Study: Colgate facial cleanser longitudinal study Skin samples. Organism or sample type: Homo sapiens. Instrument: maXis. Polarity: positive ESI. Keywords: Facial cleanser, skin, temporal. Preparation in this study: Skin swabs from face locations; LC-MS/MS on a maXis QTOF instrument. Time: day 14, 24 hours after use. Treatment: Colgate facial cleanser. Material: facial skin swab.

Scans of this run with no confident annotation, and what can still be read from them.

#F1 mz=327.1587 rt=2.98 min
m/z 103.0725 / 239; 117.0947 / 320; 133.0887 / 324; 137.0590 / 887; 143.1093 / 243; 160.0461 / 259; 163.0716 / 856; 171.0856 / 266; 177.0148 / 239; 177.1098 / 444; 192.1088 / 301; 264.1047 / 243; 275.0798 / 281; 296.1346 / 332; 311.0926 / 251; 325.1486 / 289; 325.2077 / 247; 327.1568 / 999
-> The ion is C20H23O4+. A better scan would help confirm this. Some main peaks are unassigned, so the spectrum may be mixed.

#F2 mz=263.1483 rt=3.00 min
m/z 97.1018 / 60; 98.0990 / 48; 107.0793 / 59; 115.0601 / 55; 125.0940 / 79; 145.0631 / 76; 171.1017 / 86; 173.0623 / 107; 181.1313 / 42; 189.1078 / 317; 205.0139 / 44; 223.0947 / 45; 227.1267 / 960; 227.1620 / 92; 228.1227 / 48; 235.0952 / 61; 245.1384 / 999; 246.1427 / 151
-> Ion C12H23O6+, likely [M+H]+ of C12H22O6; structure open. Likely class: Hydroxy acids and derivatives. A better scan would help confirm this.
Annotated peaks: 97.1018 C7H13+ | 171.1017 C9H15O3+ | 227.1267 C12H19O4+ | 245.1384 C12H21O5+

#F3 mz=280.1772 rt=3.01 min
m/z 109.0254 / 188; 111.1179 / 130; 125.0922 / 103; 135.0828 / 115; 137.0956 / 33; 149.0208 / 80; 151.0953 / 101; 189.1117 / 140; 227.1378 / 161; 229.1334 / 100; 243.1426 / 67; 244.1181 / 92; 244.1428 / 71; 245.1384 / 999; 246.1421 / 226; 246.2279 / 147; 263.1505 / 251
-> Losses from the precursor: NH3 to 263.1505. Fragments with one fitting formula: 111.1179 C8H15+. Formula candidates: C12H26NO6+ 0.13.

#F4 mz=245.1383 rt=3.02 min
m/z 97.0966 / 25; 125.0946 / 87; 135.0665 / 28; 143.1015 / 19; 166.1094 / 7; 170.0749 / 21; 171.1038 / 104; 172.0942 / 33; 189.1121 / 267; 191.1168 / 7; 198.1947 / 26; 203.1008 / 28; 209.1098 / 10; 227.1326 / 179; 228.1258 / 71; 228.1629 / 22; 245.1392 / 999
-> The ion is C12H21O5+. A better scan would help confirm this.

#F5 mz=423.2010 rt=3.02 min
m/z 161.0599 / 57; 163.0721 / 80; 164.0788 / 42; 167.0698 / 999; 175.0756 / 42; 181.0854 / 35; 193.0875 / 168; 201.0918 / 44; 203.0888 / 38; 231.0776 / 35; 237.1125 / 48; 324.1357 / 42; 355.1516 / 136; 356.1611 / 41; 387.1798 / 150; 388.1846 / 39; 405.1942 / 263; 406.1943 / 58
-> [M+H]+ of C22H30O8; best candidate, uncertain: 5,5'-Dimethoxysecoisolariciresinol, COc1cc(CC(CO)C(CO)Cc2cc(OC)c(O)c(OC)c2)cc(OC)c1O. Likely class: Dibenzylbutane lignans.
Annotated peaks: 161.0599 C10H9O2+ | 167.0698 C9H11O3+ | 175.0756 C11H11O2+ | 201.0918 C13H13O2+ | 237.1125 C13H17O4+ | 355.1516 C21H23O5+ | 387.1798 C22H27O6+
Possible structures for C22H30O8 [M+H]+ (probability): 5,5'-Dimethoxysecoisolariciresinol, COc1cc(CC(CO)C(CO)Cc2cc(OC)c(O)c(OC)c2)cc(OC)c1O (0.55) | none of these (0.45)

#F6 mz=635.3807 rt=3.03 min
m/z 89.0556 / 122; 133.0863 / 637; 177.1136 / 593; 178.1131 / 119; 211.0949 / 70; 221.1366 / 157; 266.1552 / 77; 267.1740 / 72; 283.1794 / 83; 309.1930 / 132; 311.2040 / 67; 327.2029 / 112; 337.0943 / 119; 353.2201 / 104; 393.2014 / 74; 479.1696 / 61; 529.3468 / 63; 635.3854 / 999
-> Likely HO-PEG14-OH, OCCOCCOCCOCCOCCOCCOCCOCCOCCOCCOCCOCCOCCOCCO (C28H58O15, [M+H]+).

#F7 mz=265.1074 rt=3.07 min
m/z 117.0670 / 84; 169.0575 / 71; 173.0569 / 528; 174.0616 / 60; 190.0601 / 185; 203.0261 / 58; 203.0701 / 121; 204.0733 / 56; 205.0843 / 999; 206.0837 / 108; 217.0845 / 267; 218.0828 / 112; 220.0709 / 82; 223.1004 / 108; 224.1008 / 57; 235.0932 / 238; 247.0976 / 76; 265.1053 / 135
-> The ion is C14H17O5+. A better scan would help confirm this.
Annotated peaks: 203.0701 C12H11O3+ | 205.0843 C12H13O3+ | 217.0845 C13H13O3+ | 247.0976 C14H15O4+ | 265.1053 precursor

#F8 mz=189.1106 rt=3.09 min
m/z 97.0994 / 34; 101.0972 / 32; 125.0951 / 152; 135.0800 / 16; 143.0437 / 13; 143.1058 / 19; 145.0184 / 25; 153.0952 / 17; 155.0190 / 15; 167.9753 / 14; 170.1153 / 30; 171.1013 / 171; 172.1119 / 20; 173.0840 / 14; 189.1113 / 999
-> [M+H]+ of C9H16O4; best candidate, uncertain: Azelaic acid, O=C(O)CCCCCCCC(=O)O. Likely class: Fatty Acyls.
Annotated peaks: 101.0972 C6H13O+ | 125.0951 C8H13O+ | 135.0800 C9H11O+ | 143.1058 C8H15O2+ | 171.1013 C9H15O3+ | 189.1113 precursor
Possible structures for C9H16O4 [M+H]+ (probability): Azelaic acid, O=C(O)CCCCCCCC(=O)O (0.65) | none of these (0.35)

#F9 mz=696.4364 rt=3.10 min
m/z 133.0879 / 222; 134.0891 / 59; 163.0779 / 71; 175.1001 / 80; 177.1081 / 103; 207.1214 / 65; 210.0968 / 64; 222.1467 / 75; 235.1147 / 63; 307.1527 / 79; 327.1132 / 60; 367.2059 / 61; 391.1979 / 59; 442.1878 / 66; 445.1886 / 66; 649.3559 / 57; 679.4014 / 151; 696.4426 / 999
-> Best ion formula, uncertain: C30H66NO16+. A better scan would help confirm this.

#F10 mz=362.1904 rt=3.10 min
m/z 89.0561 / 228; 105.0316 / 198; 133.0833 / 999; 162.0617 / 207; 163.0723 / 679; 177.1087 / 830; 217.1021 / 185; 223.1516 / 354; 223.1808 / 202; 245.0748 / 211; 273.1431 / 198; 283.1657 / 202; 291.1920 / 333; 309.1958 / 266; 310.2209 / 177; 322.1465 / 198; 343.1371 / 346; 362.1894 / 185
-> Best ion formula, uncertain: C18H29NNaO5+. This ion alone may not settle the call. Some main peaks are unassigned, so the spectrum may be mixed.

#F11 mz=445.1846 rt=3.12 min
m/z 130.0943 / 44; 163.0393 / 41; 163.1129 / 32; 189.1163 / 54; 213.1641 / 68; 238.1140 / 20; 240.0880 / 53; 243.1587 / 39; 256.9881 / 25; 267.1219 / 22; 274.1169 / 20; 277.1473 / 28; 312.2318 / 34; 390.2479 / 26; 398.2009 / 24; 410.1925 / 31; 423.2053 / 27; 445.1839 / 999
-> Best ion formula, uncertain: C22H30NaO8+. A better scan would help confirm this.

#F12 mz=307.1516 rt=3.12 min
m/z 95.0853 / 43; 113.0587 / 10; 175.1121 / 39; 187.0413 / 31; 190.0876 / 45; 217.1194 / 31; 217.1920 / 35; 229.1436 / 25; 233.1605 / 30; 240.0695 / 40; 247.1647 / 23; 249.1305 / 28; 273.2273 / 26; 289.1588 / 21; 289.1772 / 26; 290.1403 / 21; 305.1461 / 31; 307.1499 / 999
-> Best ion formula, uncertain: C15H24NaO5+. A better scan would help confirm this.

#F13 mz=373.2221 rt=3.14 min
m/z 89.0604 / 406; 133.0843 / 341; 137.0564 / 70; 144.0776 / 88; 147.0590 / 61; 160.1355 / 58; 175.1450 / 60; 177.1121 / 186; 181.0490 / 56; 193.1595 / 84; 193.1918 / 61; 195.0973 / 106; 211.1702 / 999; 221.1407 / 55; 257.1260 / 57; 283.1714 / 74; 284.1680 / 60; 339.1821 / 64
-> Ion C19H33O7+, likely [M+H]+ of C19H32O7; structure open.
Annotated peaks: 89.0604 C4H9O2+ | 177.1121 C8H17O4+ | 181.0490 C9H9O4+ | 193.1595 C13H21O+ | 211.1702 C13H23O2+ | 339.1821 C18H27O6+
Possible structures for C19H32O7 [M+H]+ (probability): Megastigm-5-en-4-one 9-glucoside, CC1=C(CCC(C)OC2OC(CO)C(O)C(O)C2O)C(C)(C)CCC1=O (0.21) | none of these (0.79)

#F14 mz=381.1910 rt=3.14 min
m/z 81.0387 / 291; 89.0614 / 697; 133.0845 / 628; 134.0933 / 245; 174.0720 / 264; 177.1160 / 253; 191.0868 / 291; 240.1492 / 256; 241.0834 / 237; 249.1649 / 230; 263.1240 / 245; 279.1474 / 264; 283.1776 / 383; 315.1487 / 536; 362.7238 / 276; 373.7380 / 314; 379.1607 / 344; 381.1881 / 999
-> Best ion formula, uncertain: C20H29O7+. This spectrum alone may not be enough to confirm it. Some main peaks are unassigned, so the spectrum may be mixed.

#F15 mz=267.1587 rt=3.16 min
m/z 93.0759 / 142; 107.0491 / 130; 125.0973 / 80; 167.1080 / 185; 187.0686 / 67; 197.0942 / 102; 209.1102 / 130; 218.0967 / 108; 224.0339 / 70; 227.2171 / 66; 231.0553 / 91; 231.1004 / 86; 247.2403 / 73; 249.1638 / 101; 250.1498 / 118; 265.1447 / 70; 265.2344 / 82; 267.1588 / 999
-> Ion C15H23O4+, likely [M+H]+ of C15H22O4; structure open.
